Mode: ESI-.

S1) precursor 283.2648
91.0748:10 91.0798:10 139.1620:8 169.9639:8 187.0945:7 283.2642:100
Best ion formula, uncertain: C18H35O2-. Elutes at 997 s. CE 35.

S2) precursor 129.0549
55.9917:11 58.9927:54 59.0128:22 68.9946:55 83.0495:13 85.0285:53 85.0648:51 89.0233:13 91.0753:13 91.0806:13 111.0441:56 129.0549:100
Best ion formula, uncertain: C6H9O3-. Estimated probability 0.77. The spectrum may be mixed. Elutes at 1000 s. CE 35.
Peak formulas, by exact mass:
  129.0549 precursor
  111.0441 C6H7O2-
  89.0233 C3H5O3-
  85.0648 C5H9O-
  85.0285 C4H5O2-
  83.0495 C5H7O-
  59.0128 C2H3O2-

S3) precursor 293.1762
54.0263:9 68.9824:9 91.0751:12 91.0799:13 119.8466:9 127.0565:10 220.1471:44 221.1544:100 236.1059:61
[M-H]- of C17H26O4; a weak lead is CC(C)(C)C1=CC(O)(CCC(=O)O)C=C(C(C)(C)C)C1=O or something close to it. Estimated probability 0.50. Elutes at 1000 s. CE 35.
Ranked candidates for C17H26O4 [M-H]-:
  CC(C)(C)C1=CC(O)(CCC(=O)O)C=C(C(C)(C)C)C1=O (33%)
  2-(3,5-ditert-butyl-4-hydroxyphenoxy)propanoic acid, CC(Oc1cc(C(C)(C)C)c(O)c(C(C)(C)C)c1)C(=O)O (10%)
  other (57%)
Peak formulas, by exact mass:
  221.1544 C14H21O2-
  127.0565 C10H7-

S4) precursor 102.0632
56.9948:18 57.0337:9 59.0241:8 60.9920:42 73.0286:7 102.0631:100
Unknown. Elutes at 1005 s. CE 35.

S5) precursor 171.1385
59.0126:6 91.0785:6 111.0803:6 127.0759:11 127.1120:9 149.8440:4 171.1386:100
Best ion formula, uncertain: C10H19O2-. This scan alone may not settle the call. Estimated probability 0.72. The spectrum may be mixed. Elutes at 1007 s. CE 35.
Peak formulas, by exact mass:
  171.1386 precursor
  127.1120 C8H15O-
  127.0759 C7H11O2-
  91.0785 C4H11O2-
  59.0126 C2H3O2-

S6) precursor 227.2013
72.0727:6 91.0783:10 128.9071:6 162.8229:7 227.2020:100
Best ion formula, uncertain: C14H27O2-. The spectrum may be mixed. Elutes at 1007 s. CE 35.

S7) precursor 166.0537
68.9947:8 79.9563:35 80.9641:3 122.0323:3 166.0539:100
Ranked ion formulas (unconfirmed): C5H12NO3S- (59% of fragment height). If right, neutral C5H13NO3S, [M-H]-. Elutes at 1010 s. CE 35.

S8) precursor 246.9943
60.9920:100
Best ion formula, uncertain: C10H9Cl2O3-. Estimated probability 0.54. Elutes at 1010 s. CE 35.
Ranked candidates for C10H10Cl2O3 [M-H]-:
  4-(2,4-Dichlorophenoxy)butanoic acid, O=C(O)CCCOc1ccc(Cl)cc1Cl (30%)
  other (70%)
Peak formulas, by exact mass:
  60.9920 CHO3-

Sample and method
Sample origin: Mus musculus
MS platform: Thermo Q Exactive Orbitrap
Study design: Primary NK cells from human blood and mouse spleen were profiled by metabolomics either freshly isolated or after 3 days of IL-2/IL-15 culture. The design compares naive and cytokine-activated NK cells.
Treatment: IL-2 and IL-15 stimulation
Material: primary NK cells from spleen
Project: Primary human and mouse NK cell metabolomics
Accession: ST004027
